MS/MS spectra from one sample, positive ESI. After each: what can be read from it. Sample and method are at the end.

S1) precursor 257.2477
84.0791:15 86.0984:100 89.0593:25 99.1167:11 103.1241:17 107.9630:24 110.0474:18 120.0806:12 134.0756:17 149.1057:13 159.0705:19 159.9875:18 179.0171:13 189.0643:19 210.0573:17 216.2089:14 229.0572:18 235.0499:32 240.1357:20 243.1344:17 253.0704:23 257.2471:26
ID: Fragments with one fitting formula: 99.1167 C7H15+, 89.0593 C4H9O2+. No confident formula. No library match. Elutes at 111 s.

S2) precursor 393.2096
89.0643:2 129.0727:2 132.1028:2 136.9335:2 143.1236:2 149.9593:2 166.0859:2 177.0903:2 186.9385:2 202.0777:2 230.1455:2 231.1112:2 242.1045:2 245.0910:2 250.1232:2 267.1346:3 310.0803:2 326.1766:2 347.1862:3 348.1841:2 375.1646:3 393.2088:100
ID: Ion formula probably C16H34NaO9+. Another ion of the same compound would help confirm this. Elutes at 127 s.

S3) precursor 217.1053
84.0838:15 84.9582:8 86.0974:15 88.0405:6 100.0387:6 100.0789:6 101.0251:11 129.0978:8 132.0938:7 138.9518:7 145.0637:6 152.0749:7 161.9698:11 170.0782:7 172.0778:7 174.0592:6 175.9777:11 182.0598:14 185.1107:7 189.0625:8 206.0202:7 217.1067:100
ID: Ion formula probably C9H14N4NaO+. This scan alone may not settle the call. Elutes at 62 s.

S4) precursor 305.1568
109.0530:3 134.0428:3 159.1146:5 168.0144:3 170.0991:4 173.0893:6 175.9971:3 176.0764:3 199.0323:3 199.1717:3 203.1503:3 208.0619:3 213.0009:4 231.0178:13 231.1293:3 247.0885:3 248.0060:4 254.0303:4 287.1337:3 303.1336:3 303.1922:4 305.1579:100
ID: Ion formula probably C12H26NaO7+. Another ion of the same compound would help confirm this. Elutes at 86 s.

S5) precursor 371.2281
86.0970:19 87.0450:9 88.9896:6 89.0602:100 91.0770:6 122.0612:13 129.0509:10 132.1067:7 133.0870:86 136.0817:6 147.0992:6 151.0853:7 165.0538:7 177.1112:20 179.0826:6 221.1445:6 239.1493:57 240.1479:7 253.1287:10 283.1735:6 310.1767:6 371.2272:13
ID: Fragments with one fitting formula: 89.0602 C4H9O2+, 86.0970 C5H12N+. No confident formula. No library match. Elutes at 49 s.

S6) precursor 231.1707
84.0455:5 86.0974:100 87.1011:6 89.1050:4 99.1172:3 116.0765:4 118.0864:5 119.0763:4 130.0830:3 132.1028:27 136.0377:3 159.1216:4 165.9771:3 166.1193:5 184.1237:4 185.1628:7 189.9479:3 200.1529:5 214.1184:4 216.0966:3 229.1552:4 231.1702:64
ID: Ion C11H23N2O3+, likely [M+H]+ of C11H22N2O3; structure open. This scan alone may not settle the call. Elutes at 66 s.
Peaks:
  231.1702 C11H23N2O3+ precursor
  132.1028 C6H14NO2+ (loss of C5H9NO)
  118.0864 C5H12NO2+
  86.0974 C5H12N+
  84.0455 C4H6NO+
Ranked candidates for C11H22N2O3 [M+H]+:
  11% Leucylvaline, CC(C)CC(N)C(=O)NC(C(=O)O)C(C)C
  89% other

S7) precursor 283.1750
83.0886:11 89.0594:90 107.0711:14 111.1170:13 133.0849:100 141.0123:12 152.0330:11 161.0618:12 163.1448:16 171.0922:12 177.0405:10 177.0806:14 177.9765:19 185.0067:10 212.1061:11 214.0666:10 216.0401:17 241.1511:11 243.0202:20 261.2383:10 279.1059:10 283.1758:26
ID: Ion formula probably C12H27O7+. Elutes at 128 s.

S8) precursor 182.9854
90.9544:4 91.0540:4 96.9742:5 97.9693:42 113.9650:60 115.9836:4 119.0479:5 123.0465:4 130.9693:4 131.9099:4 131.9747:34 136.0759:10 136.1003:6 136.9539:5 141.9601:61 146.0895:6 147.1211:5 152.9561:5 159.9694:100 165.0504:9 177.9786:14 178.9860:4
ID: Likely inorganic or metal-containing ion. Elutes at 67 s.

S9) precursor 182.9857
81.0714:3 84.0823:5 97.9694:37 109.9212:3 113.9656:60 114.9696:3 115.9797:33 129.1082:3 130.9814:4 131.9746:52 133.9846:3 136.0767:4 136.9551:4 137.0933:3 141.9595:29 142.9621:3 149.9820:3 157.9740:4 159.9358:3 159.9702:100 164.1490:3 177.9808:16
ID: Likely inorganic or metal-containing ion. Elutes at 117 s.

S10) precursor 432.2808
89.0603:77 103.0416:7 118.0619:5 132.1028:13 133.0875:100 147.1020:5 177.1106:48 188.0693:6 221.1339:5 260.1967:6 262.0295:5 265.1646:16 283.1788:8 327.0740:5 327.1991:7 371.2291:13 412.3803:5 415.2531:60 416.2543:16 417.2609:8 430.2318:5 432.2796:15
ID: Ion formula probably C18H42NO10+. This scan alone may not settle the call. Elutes at 54 s.

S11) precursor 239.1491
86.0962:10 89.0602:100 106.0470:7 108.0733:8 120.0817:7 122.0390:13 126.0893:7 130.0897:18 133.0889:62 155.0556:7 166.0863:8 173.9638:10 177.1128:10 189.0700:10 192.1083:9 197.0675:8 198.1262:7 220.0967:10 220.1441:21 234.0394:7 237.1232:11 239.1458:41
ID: [M+H]+ of C10H22O6; a weak lead is pentaethylene glycol, OCCOCCOCCOCCOCCO or something close to it. Elutes at 62 s.

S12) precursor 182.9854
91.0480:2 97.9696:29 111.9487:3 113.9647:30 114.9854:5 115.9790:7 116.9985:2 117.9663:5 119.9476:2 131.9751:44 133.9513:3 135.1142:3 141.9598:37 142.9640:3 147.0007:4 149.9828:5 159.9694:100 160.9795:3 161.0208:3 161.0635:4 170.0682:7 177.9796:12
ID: Likely inorganic or metal-containing ion. Elutes at 95 s.

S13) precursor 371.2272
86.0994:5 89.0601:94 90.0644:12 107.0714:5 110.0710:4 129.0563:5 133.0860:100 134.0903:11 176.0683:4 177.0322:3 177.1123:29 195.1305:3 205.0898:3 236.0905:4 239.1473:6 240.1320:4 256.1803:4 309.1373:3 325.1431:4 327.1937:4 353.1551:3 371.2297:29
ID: Ion formula probably C16H35O9+. This scan alone may not settle the call. Elutes at 135 s.
Peaks:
  371.2297 C16H35O9+ precursor
  177.1123 C8H17O4+
  133.0860 C6H13O3+
  107.0714 C4H11O3+
  89.0601 C4H9O2+

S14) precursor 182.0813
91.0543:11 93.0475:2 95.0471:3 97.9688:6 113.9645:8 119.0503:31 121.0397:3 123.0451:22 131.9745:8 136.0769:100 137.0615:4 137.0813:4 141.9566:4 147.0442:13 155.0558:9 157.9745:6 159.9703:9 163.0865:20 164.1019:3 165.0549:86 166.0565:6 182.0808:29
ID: Ion formula probably C9H12NO3+. This spectrum alone may not be enough to confirm it. Elutes at 32 s.
Peaks:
  182.0808 C9H12NO3+ precursor
  165.0549 C9H9O3+ (loss of NH3)
  147.0442 C9H7O2+ (loss of H2O + NH3)
  136.0769 C8H10NO+ (loss of CH2O2)
  123.0451 C7H7O2+ (loss of C2H5NO)
  119.0503 C8H7O+ (loss of CH5NO2)
  91.0543 C7H7+ (loss of C2H5NO3)

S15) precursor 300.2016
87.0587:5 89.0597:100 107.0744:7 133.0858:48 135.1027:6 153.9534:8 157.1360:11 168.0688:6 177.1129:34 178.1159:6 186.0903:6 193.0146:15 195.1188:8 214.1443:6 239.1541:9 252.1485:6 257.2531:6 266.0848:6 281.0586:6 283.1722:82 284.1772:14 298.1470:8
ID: Ion formula probably C12H30NO7+. Elutes at 131 s.

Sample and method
Species: Homo sapiens
MS platform: maXis
Preparation in this study: Fecal samples extracted with ethanol; C18 reversed-phase UPLC on a Bruker maXis Impact, positive-mode LC-MS/MS.
Study design: Fecal samples from American Gut Project participants, a subset chosen for high or low plant consumption.
Run details: extract: ethanol; method: C18 RP-UPLC, Bruker maXis Impact, positive mode; material: feces
Dataset: AGP high/low plant consumption subset
Keywords: fecal, human
Accession: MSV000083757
